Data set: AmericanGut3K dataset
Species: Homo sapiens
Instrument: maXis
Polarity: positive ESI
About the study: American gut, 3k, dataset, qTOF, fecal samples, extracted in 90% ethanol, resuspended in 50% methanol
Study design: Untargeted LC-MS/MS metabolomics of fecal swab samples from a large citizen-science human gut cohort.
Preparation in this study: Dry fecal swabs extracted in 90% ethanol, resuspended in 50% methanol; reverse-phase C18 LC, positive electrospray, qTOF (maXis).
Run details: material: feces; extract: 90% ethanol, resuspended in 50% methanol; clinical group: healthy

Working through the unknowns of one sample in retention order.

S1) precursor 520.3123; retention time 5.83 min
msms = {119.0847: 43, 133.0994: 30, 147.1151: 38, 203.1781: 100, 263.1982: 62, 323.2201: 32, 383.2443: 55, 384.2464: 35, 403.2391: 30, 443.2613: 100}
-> Ion formula C25H46NO10+; adduct and structure open. This scan alone may not settle the call.
Annotated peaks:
119.0847 C9H11+
133.0994 C10H13+
147.1151 C11H15+
203.1781 C15H23+
263.1982 C17H27O2+
323.2201 C19H31O4+ (loss of C6H15NO6)
383.2443 C24H33NO3+•
384.2464 C21H36O6+•
443.2613 C23H39O8+ (loss of C2H7NO2)

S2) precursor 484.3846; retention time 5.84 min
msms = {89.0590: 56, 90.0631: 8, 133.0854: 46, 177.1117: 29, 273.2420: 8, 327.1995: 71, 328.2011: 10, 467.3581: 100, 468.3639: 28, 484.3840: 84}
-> [M+NH4]+ of C24H50O8; a weak lead is CCCCCCCCCCOCCOCCOCCOCCOCCOCCOCCO or something close to it.
Annotated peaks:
89.0590 C4H9O2+
133.0854 C6H13O3+
177.1117 C8H17O4+
327.1995 C14H31O8+ (loss of C10H23N)
467.3581 C24H51O8+ (loss of NH3)
484.3840 precursor
Candidates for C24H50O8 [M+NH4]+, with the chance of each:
57% CCCCCCCCCCOCCOCCOCCOCCOCCOCCOCCO
6% CC(C)CCCCCCCOCCOCCOCCOCCOCCOCCOCCO
37% not listed

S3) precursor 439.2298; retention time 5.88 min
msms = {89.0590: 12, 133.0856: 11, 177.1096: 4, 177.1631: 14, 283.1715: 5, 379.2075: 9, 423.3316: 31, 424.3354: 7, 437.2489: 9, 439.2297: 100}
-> C21H36NaO8+; most likely C21H36O8 as [M+Na]+. No structure assigned.
Annotated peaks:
89.0590 C4H9O2+
133.0856 C6H13O3+
177.1631 C13H21+
283.1715 C12H27O7+ (loss of C9H9NaO)
379.2075 C19H32NaO6+ (loss of C2H4O2)
439.2297 precursor

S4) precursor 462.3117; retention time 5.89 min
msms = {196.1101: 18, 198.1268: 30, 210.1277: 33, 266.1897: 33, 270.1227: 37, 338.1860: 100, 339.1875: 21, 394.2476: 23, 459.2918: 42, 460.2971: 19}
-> [M+H]+ of C29H39N3O2; a weak lead is echinulin, C=CC(C)(C)c1[nH]c2c(CC=C(C)C)cc(CC=C(C)C)cc2c1CC1N=C(O)C(C)N=C1O or something close to it.
Annotated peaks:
196.1101 C14H14N+
198.1268 C14H16N+
210.1277 C15H16N+
266.1897 C19H24N+ (loss of C10H16N2O2)
270.1227 C15H16N3O2+ (loss of C14H24)
338.1860 C20H24N3O2+ (loss of C9H16)
394.2476 C24H32N3O2+ (loss of C5H8)
Candidates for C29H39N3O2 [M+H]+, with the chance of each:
20% echinulin, C=CC(C)(C)c1[nH]c2c(CC=C(C)C)cc(CC=C(C)C)cc2c1CC1N=C(O)C(C)N=C1O
80% not listed

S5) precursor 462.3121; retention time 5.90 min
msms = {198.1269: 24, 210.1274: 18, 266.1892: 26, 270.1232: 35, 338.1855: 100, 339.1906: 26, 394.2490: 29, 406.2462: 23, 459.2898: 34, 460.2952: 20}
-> [M+H]+ of C29H39N3O2; a weak lead is echinulin, C=CC(C)(C)c1[nH]c2c(CC=C(C)C)cc(CC=C(C)C)cc2c1CC1N=C(O)C(C)N=C1O or something close to it.
Annotated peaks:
198.1269 C14H16N+
210.1274 C15H16N+
266.1892 C19H24N+ (loss of C10H16N2O2)
270.1232 C15H16N3O2+ (loss of C14H24)
338.1855 C20H24N3O2+ (loss of C9H16)
406.2462 C25H32N3O2+ (loss of C4H8)
Candidates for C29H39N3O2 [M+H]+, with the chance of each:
20% echinulin, C=CC(C)(C)c1[nH]c2c(CC=C(C)C)cc(CC=C(C)C)cc2c1CC1N=C(O)C(C)N=C1O
80% not listed

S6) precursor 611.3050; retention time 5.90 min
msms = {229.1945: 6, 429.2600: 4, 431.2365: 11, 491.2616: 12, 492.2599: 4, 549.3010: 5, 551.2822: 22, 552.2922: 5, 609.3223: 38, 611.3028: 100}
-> Ion formula probably C29H48NaO12+. This scan alone may not settle the call.
Annotated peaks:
229.1945 C17H25+
431.2365 C23H36NaO6+ (loss of C6H12O6)
549.3010 C28H46NaO9+ (loss of CH2O3)
552.2922 C29H44O10+•
611.3028 precursor

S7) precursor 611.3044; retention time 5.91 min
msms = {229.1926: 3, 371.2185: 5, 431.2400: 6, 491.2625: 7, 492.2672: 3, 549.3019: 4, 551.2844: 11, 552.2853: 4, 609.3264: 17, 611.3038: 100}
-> Ion formula probably C29H48NaO12+. This scan alone may not settle the call.
Annotated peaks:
371.2185 C21H32NaO4+
431.2400 C23H36NaO6+ (loss of C6H12O6)
549.3019 C28H46NaO9+ (loss of CH2O3)
551.2844 C29H43O10+ (loss of H5NaO2)
611.3038 precursor

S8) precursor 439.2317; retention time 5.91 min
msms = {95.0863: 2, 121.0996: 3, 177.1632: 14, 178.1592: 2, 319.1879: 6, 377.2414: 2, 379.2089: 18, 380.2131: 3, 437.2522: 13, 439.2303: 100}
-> Ion formula probably C21H36NaO8+. This scan alone may not settle the call.
Annotated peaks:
121.0996 C9H13+
177.1632 C13H21+
439.2303 precursor

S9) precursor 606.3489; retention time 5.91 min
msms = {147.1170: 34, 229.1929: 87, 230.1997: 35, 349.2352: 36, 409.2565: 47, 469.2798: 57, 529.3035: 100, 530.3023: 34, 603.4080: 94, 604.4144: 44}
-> Ion formula probably C29H52NO12+. This scan alone may not settle the call.
Annotated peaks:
147.1170 C11H15+
229.1929 C17H25+
349.2352 C21H33O4+
409.2565 C23H37O6+ (loss of C6H15NO6)
530.3023 C27H46O10+•

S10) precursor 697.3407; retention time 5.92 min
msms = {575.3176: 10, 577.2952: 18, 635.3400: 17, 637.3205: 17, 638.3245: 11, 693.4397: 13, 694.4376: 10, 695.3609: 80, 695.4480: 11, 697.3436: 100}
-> Mass differences fit C2H4O2 to 637.3205. Formula: undetermined. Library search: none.

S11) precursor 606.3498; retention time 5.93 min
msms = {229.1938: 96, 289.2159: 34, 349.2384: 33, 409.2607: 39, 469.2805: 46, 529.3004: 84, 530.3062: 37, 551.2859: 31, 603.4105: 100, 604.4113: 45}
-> Ion formula probably C29H52NO12+. This scan alone may not settle the call.
Annotated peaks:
229.1938 C17H25+
289.2159 C19H29O2+
409.2607 C26H35NO3+•
529.3004 C27H45O10+ (loss of C2H7NO2)

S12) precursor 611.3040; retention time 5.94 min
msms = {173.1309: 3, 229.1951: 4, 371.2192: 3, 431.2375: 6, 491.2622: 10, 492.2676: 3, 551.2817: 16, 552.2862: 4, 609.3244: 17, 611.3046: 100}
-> Ion formula probably C29H48NaO12+. This scan alone may not settle the call.
Annotated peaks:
173.1309 C13H17+
229.1951 C17H25+
371.2192 C21H32NaO4+
431.2375 C23H36NaO6+ (loss of C6H12O6)
611.3046 precursor

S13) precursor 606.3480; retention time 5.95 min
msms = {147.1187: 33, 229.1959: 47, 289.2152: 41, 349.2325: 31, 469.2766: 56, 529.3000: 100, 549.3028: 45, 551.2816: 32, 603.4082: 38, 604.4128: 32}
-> Ion formula probably C29H52NO12+. This scan alone may not settle the call.
Annotated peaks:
289.2152 C19H29O2+
469.2766 C25H41O8+ (loss of C4H11NO4)
529.3000 C27H45O10+ (loss of C2H7NO2)

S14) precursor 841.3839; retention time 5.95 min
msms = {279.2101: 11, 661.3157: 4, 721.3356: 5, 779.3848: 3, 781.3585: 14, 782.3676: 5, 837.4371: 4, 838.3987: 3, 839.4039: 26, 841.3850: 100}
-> Ion formula probably C41H54N8NaO10+. This scan alone may not settle the call.

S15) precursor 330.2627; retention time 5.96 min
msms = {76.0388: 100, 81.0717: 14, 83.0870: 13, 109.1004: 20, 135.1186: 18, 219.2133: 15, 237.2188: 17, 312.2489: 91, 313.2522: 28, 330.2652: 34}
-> Ion formula C18H36NO4+; adduct and structure open. This scan alone may not settle the call.
